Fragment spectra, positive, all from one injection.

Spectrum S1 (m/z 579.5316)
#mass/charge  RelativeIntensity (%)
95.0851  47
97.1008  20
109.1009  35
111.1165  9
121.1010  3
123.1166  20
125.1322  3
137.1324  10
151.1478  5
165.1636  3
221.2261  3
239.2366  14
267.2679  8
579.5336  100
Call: Best ion formula, uncertain: C37H71O4+. Elutes at 28.4 min.
Fragment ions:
  579.5336 C37H71O4+ (precursor)
  267.2679 C18H35O+
  239.2366 C16H31O+
  221.2261 C16H29+
  165.1636 C12H21+
  151.1478 C11H19+
  137.1324 C10H17+
  125.1322 C9H17+
  123.1166 C9H15+
  121.1010 C9H13+
  111.1165 C8H15+
  109.1009 C8H13+
  97.1008 C7H13+
  95.0851 C7H11+

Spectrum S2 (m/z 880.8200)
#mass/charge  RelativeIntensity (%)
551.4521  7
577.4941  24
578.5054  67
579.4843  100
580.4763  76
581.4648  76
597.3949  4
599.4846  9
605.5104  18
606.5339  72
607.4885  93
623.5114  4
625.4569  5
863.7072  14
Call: Best ion formula, uncertain: C55H108NO6+. The selected precursor is its M+2 isotope peak. Elutes at 28.5 min.

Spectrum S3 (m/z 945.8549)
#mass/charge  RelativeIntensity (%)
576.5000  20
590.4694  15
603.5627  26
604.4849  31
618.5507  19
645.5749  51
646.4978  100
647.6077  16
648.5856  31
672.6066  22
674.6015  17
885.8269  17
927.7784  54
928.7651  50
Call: Best ion formula, uncertain: C59H113N2O6+. This ion alone may not settle the call. Elutes at 28.5 min.

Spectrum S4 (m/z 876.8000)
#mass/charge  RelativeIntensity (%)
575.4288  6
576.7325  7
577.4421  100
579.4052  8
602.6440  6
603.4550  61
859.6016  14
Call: Best ion formula, uncertain: C55H106NO6+. A better scan would help confirm this. Some main peaks are unassigned, so the spectrum may be mixed. Elutes at 28.5 min.

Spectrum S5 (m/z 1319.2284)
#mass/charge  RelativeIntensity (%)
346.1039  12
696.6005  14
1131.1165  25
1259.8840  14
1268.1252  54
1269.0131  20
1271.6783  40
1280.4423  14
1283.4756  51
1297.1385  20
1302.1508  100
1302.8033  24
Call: Best ion formula, uncertain: C90H160NO4+. This ion alone may not settle the call. Elutes at 28.7 min.

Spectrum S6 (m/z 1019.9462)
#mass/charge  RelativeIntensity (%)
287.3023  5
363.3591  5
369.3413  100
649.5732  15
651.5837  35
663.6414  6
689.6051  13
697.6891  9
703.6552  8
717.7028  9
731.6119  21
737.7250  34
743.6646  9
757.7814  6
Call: Best ion formula, uncertain: C72H123O2+. A better scan would help confirm this. Some main peaks are unassigned, so the spectrum may be mixed. Elutes at 28.7 min.

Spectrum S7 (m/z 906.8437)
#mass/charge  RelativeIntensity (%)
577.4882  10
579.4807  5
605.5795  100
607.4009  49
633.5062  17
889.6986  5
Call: Best ion formula, uncertain: C57H112NO6+. Elutes at 28.7 min.

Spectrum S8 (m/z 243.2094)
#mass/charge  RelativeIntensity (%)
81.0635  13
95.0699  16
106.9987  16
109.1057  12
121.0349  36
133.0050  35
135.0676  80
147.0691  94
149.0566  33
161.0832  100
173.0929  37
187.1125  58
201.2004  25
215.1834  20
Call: The ion is C18H27+. A better scan would help confirm this. Some main peaks are unassigned, so the spectrum may be mixed. Elutes at 28.7 min.

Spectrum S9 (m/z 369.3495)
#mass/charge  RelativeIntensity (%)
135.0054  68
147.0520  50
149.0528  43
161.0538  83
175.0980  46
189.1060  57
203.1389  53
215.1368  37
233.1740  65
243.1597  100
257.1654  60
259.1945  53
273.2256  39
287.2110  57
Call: The ion is C27H45+. A better scan would help confirm this. Some main peaks are unassigned, so the spectrum may be mixed. Elutes at 28.8 min.

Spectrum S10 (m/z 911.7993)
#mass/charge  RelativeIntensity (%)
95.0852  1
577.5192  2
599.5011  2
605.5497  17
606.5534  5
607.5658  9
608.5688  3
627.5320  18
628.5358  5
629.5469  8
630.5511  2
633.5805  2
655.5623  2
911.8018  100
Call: Ion C57H108NaO6+, likely [M+Na]+ of C57H108O6; structure open. Likely class: Glycerolipids. Elutes at 28.8 min.
Fragment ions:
  911.8018 C57H108NaO6+ (precursor)
  655.5623 C41H76NaO4+
  627.5320 C39H72NaO4+
  599.5011 C37H68NaO4+
  577.5192 C37H69O4+
  95.0852 C7H11+

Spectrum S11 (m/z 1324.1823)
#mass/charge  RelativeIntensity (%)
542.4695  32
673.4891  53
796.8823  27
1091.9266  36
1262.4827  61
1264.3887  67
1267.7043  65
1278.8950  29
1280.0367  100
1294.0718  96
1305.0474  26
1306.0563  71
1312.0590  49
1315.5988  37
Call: The ion is C90H156NaO4+. This ion alone may not settle the call. Elutes at 28.8 min.

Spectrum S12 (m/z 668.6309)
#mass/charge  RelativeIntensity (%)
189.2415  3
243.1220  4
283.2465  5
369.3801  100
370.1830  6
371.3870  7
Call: The ion is C45H82NO2+. A better scan would help confirm this. Some main peaks are unassigned, so the spectrum may be mixed. Elutes at 28.8 min.

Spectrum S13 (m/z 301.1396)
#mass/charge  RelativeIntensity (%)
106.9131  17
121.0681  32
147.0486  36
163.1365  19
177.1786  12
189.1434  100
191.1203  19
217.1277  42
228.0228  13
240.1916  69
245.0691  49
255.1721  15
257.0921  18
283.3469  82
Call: Best ion formula, uncertain: C16H22NaO4+. A better scan would help confirm this. Elutes at 28.9 min.

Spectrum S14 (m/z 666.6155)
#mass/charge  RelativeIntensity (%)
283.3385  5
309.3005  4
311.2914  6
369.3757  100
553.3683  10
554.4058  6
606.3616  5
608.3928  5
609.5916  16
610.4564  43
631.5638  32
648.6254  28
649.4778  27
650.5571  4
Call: Best ion formula, uncertain: C45H80NO2+. A better scan would help confirm this. Elutes at 29.0 min.

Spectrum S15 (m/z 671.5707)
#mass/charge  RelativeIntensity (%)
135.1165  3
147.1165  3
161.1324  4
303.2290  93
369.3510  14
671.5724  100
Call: Tentatively the lipid CE 18:2 (C45H76O2, [M+Na]+). Elutes at 29.0 min.
Fragment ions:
  671.5724 C45H76NaO2+ (precursor)
  369.3510 C27H45+
  303.2290 C18H32NaO2+
  161.1324 C12H17+

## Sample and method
Acquired on: LTQ Velos ETD
Run type: pooled QC
Method: LC-MS/MS lipidomics, positive mode
Dataset: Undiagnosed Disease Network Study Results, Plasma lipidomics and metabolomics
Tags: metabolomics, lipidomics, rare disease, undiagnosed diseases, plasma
